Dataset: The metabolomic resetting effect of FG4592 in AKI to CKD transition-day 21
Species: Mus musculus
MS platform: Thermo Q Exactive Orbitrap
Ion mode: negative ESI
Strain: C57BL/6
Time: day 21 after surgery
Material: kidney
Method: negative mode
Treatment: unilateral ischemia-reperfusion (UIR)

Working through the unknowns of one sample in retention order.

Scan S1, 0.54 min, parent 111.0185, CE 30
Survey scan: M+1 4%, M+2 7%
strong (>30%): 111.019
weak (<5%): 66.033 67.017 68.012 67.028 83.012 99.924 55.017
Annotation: Likely formula C4H4N2O2 ([M-H]-, ion C4H3N2O2-).

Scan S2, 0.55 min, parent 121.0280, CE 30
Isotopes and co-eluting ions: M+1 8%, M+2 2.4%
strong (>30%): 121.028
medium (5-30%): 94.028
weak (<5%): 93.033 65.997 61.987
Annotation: Best ion formula, uncertain: C7H5O2-.

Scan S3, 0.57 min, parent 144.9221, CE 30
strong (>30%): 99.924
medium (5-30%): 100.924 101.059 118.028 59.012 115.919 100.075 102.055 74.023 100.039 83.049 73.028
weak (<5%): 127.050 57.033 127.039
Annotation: Formula: undetermined. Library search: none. The spectrum may be mixed.
